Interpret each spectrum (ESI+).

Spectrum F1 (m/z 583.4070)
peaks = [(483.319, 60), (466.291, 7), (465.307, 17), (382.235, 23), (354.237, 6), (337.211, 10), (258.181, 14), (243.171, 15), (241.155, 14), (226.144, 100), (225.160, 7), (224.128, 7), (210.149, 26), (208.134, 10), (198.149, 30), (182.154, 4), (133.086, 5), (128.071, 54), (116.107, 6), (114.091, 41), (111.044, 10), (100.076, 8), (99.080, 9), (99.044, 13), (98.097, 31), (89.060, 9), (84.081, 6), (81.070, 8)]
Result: Formula candidates: C30H55N4O7+ 0.86. Assuming C30H55N4O7+: peaks explained: 483.319 C24H43N4O6+, 466.291 C24H40N3O6+, 465.307 C24H41N4O5+, 382.235 C19H32N3O5+, 258.181 C12H24N3O3+, 243.171 C12H23N2O3+, 241.155 C12H21N2O3+, 226.144 C12H20NO3+, 225.160 C12H21N2O2+, 224.128 C12H18NO3+, 210.149 C12H20NO2+, 208.134 C12H18NO2+, 198.149 C11H20NO2+, 128.071 C6H10NO2+, 116.107 C6H14NO+, 114.091 C6H12NO+, 111.044 C6H7O2+, 100.076 C5H10NO+, 99.080 C6H11O+, 99.044 C5H7O2+, 98.097 C6H12N+, 84.081 C5H10N+, 81.070 C6H9+. RT 6.9 min.

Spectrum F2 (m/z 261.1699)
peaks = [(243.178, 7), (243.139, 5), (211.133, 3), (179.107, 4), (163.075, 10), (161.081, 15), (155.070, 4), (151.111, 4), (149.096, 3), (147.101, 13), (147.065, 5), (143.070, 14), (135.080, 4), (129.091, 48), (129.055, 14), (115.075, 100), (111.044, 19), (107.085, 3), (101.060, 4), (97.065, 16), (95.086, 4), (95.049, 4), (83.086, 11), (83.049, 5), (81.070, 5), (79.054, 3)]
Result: Likely formula C13H24O5 ([M+H]+, ion C13H25O5+). This scan alone may not settle the call. Estimated probability 0.92. RT 7.3 min.
Peaks:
- m/z 163.075 C10H11O2+
- m/z 161.081 C7H13O4+
- m/z 151.111 C10H15O+
- m/z 147.101 C7H15O3+
- m/z 147.065 C6H11O4+
- m/z 143.070 C7H11O3+
- m/z 135.080 C9H11O+
- m/z 129.091 C7H13O2+
- m/z 129.055 C6H9O3+
- m/z 115.075 C6H11O2+
- m/z 111.044 C6H7O2+
- m/z 101.060 C5H9O2+
- m/z 97.065 C6H9O+
- m/z 95.086 C7H11+
- m/z 95.049 C6H7O+
- m/z 83.086 C6H11+
- m/z 83.049 C5H7O+
- m/z 81.070 C6H9+

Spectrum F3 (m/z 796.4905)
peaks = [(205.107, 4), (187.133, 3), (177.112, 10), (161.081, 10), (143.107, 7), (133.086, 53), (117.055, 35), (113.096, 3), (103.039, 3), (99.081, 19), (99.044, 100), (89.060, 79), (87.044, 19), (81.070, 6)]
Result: Likely formula C35H70O18 ([M+NH4]+, ion C35H74NO18+). Estimated probability 0.71. RT 6.1 min.
Peaks:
- m/z 177.112 C8H17O4+
- m/z 161.081 C7H13O4+
- m/z 143.107 C8H15O2+
- m/z 133.086 C6H13O3+
- m/z 117.055 C5H9O3+
- m/z 99.081 C6H11O+
- m/z 99.044 C5H7O2+
- m/z 89.060 C4H9O2+
- m/z 87.044 C4H7O2+
- m/z 81.070 C6H9+

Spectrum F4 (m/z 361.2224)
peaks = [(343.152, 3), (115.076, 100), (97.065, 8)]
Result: Likely formula C18H32O7 ([M+H]+, ion C18H33O7+). Estimated probability 0.89. RT 7.9 min.
Peaks:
- m/z 115.076 C6H11O2+
- m/z 97.065 C6H9O+
Candidates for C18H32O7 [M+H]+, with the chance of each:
- 0.16 6-[6-(6-hydroxyhexanoyloxy)hexanoyloxy]hexanoic acid, O=C(O)CCCCCOC(=O)CCCCCOC(=O)CCCCCO
- 0.05 CCCC(O)CC(=O)OC(CCC)CC(=O)OC(CCC)CC(=O)O (in silico)
- 0.79 something else

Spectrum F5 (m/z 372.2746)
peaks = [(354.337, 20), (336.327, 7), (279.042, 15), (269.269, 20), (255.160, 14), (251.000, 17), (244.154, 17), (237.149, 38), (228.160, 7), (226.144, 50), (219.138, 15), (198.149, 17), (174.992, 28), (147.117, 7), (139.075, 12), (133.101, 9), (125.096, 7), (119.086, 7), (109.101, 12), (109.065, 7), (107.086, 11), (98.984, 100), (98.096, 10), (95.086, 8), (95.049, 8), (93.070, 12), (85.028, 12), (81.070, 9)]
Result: Ion formula probably C20H38NO5+. RT 9.5 min.

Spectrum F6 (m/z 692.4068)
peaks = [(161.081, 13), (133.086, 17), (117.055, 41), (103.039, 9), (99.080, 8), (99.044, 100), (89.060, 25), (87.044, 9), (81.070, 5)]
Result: Formula candidates: C30H62NO16+ 0.76. The first would be C30H58O16 as [M+NH4]+. Assuming C30H62NO16+: assigned ions: 161.081 C7H13O4+, 133.086 C6H13O3+, 117.055 C5H9O3+, 103.039 C4H7O3+, 99.080 C6H11O+, 99.044 C5H7O2+, 89.060 C4H9O2+, 87.044 C4H7O2+, 81.070 C6H9+. RT 6.2 min.

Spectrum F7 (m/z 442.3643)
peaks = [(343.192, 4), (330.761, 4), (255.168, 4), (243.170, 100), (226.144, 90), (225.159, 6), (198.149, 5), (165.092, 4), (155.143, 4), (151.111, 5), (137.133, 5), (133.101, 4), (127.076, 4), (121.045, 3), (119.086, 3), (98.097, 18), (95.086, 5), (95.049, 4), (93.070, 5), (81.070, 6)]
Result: Small ions: 98.097 C6H12N+, 93.070 C7H9+, 81.070 C6H9+. Formula candidates: C24H48N3O4+ 0.35. RT 9.3 min.

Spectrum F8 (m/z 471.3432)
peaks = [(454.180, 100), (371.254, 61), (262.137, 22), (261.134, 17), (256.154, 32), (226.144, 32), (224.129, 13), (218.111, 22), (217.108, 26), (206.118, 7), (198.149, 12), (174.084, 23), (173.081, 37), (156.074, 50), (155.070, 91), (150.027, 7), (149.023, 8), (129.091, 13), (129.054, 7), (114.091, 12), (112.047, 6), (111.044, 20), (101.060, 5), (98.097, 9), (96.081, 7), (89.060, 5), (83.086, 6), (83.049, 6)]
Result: Small ions: 173.081 C8H13O4+, 155.070 C8H11O3+, 129.091 C7H13O2+, 129.054 C6H9O3+, 114.091 C6H12NO+, 111.044 C6H7O2+, 101.060 C5H9O2+, 98.097 C6H12N+, 96.081 C6H10N+, 89.060 C4H9O2+, 83.086 C6H11+, 83.049 C5H7O+. RT 8.4 min.

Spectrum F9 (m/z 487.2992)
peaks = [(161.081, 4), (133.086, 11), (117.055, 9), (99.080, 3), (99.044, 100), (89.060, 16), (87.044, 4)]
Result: Small ions: 133.086 C6H13O3+, 117.055 C5H9O3+, 99.044 C5H7O2+, 89.060 C4H9O2+. Often a marker: 89.060 (polyethylene glycol unit); isomers are possible. RT 6.7 min.

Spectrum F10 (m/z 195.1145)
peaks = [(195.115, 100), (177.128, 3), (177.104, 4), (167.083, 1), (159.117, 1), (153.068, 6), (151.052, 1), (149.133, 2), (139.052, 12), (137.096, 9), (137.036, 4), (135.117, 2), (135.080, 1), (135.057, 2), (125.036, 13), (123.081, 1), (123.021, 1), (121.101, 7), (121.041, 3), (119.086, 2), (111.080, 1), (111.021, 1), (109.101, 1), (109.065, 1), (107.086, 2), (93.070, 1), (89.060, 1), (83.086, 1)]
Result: Tentatively Octylphosphonic acid, CCCCCCCCP(=O)(O)O or a related isomer (C8H19O3P, [M+H]+). Class: Organic phosphonic acids and derivatives. Estimated probability 0.62. RT 7.0 min.
Peaks:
- m/z 195.115 C8H20O3P+ precursor
- m/z 167.083 C6H16O3P+
- m/z 153.068 C5H14O3P+
- m/z 151.052 C5H12O3P+
- m/z 139.052 C4H12O3P+
- m/z 137.036 C4H10O3P+
- m/z 125.036 C3H10O3P+
- m/z 123.021 C3H8O3P+
- m/z 111.021 C2H8O3P+
- m/z 109.101 C8H13+
- m/z 107.086 C8H11+
- m/z 93.070 C7H9+
- m/z 83.086 C6H11+
Candidates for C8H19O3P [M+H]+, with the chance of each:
- 0.42 Octylphosphonic acid, CCCCCCCCP(=O)(O)O
- 0.58 something else

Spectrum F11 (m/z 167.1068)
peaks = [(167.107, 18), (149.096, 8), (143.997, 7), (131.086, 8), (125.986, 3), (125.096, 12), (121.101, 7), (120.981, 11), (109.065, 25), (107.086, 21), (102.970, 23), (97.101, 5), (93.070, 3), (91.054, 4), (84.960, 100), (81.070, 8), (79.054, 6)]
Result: Likely formula C10H14O2 ([M+H]+, ion C10H15O2+). RT 8.9 min.

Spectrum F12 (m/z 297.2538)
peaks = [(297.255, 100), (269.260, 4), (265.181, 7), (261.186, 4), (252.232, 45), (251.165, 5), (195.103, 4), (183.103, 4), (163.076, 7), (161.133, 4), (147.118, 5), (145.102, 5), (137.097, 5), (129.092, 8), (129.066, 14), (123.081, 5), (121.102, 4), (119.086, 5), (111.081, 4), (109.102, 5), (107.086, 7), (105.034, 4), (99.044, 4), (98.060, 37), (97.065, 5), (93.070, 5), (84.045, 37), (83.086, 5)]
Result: Likely formula C17H32N2O2 ([M+H]+, ion C17H33N2O2+). Estimated probability 0.74. RT 8.7 min.
Peaks:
- m/z 297.255 C17H33N2O2+ precursor
- m/z 252.232 C16H30NO+
- m/z 163.076 C10H11O2+
- m/z 161.133 C12H17+
- m/z 147.118 C11H15+
- m/z 145.102 C11H13+
- m/z 137.097 C9H13O+
- m/z 129.092 C7H13O2+
- m/z 129.066 C5H9N2O2+
- m/z 123.081 C8H11O+
- m/z 121.102 C9H13+
- m/z 119.086 C9H11+
- m/z 111.081 C7H11O+
- m/z 109.102 C8H13+
- m/z 107.086 C8H11+
- m/z 105.034 C7H5O+
- m/z 99.044 C5H7O2+
- m/z 98.060 C5H8NO+
- m/z 97.065 C6H9O+
- m/z 93.070 C7H9+
- m/z 84.045 C4H6NO+
- m/z 83.086 C6H11+

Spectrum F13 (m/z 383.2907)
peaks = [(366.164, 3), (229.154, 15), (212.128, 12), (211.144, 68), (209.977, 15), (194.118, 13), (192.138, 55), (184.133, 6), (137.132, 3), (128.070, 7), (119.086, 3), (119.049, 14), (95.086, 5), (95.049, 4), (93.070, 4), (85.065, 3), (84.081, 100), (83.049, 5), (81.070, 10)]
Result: Ion formula probably C21H39N2O4+. This ion alone may not settle the call. Estimated probability 0.73. RT 8.6 min.
Peaks:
- m/z 229.154 C11H21N2O3+
- m/z 212.128 C11H18NO3+
- m/z 211.144 C11H19N2O2+
- m/z 194.118 C11H16NO2+
- m/z 192.138 C12H18NO+
- m/z 184.133 C10H18NO2+
- m/z 128.070 C6H10NO2+
- m/z 119.049 C8H7O+
- m/z 95.086 C7H11+
- m/z 95.049 C6H7O+
- m/z 93.070 C7H9+
- m/z 84.081 C5H10N+
- m/z 83.049 C5H7O+
- m/z 81.070 C6H9+

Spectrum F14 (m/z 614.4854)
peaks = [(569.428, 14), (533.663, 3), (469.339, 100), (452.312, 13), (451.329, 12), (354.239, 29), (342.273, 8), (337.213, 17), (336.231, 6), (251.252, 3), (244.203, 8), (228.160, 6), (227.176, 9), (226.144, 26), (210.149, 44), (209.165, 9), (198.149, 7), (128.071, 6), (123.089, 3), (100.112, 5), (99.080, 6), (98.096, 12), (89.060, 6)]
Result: Losses from the precursor: C2H7N to 569.428. Small ions: 128.071 C6H10NO2+, 99.080 C6H11O+, 98.096 C6H12N+, 89.060 C4H9O2+. RT 6.9 min.

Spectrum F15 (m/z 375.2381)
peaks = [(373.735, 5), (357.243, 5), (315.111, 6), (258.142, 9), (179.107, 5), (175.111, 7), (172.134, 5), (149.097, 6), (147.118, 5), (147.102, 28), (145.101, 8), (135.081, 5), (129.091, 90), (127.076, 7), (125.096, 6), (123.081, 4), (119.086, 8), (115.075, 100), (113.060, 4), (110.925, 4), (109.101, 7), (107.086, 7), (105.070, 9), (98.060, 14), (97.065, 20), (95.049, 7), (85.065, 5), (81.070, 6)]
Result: Ion formula probably C19H35O7+. Estimated probability 0.57. RT 9.3 min.
Peaks:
- m/z 179.107 C11H15O2+
- m/z 175.111 C12H15O+
- m/z 149.097 C10H13O+
- m/z 147.102 C7H15O3+
- m/z 145.101 C11H13+
- m/z 135.081 C9H11O+
- m/z 129.091 C7H13O2+
- m/z 127.076 C7H11O2+
- m/z 125.096 C8H13O+
- m/z 123.081 C8H11O+
- m/z 119.086 C9H11+
- m/z 115.075 C6H11O2+
- m/z 113.060 C6H9O2+
- m/z 109.101 C8H13+
- m/z 107.086 C8H11+
- m/z 105.070 C8H9+
- m/z 97.065 C6H9O+
- m/z 95.049 C6H7O+
- m/z 85.065 C5H9O+
- m/z 81.070 C6H9+

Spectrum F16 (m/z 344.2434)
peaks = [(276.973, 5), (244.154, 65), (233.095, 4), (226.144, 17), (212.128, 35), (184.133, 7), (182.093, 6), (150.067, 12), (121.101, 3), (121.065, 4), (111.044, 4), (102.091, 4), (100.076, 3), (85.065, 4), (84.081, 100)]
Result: Likely formula C18H33NO5 ([M+H]+, ion C18H34NO5+). Class: Carboxylic acids and derivatives. This scan alone may not settle the call. Estimated probability 0.88. RT 7.7 min.
Peaks:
- m/z 244.154 C12H22NO4+
- m/z 226.144 C12H20NO3+
- m/z 212.128 C11H18NO3+
- m/z 184.133 C10H18NO2+
- m/z 150.067 C9H10O2+•
- m/z 102.091 C5H12NO+
- m/z 85.065 C5H9O+
- m/z 84.081 C5H10N+

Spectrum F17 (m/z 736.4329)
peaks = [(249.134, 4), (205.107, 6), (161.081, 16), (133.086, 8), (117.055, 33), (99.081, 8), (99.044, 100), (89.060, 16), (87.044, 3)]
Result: Small ions: 161.081 C7H13O4+, 133.086 C6H13O3+, 117.055 C5H9O3+, 99.081 C6H11O+, 99.044 C5H7O2+, 89.060 C4H9O2+. Often a marker: 89.060 (polyethylene glycol unit); isomers are possible. RT 6.2 min.

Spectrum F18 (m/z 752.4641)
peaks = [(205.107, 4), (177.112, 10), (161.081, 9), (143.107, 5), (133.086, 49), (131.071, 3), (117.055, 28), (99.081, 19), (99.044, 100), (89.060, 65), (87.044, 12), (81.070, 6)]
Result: Likely formula C33H66O17 ([M+NH4]+, ion C33H70NO17+). Estimated probability 0.88. RT 6.0 min.
Peaks:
- m/z 177.112 C8H17O4+
- m/z 161.081 C7H13O4+
- m/z 143.107 C8H15O2+
- m/z 133.086 C6H13O3+
- m/z 117.055 C5H9O3+
- m/z 99.081 C6H11O+
- m/z 99.044 C5H7O2+
- m/z 89.060 C4H9O2+
- m/z 87.044 C4H7O2+
- m/z 81.070 C6H9+

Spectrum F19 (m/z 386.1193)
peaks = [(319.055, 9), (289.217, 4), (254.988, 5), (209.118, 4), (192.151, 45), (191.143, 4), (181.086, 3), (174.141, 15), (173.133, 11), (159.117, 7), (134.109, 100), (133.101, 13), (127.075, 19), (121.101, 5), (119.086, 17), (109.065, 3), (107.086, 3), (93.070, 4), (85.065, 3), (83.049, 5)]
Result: Small ions: 173.133 C13H17+, 159.117 C12H15+, 133.101 C10H13+, 127.075 C7H11O2+, 121.101 C9H13+, 119.086 C9H11+. Formula candidates: C18H25ClNO4S+ 0.09. RT 8.9 min.

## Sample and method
Source given for the study: environmental samples
Acquired on: Q Exactive
Setting: coral reef
Material: reef water dissolved organic matter
Title: Moorea2021 Diel PearlJam Recharge
Keywords: Coral reefs, DOM
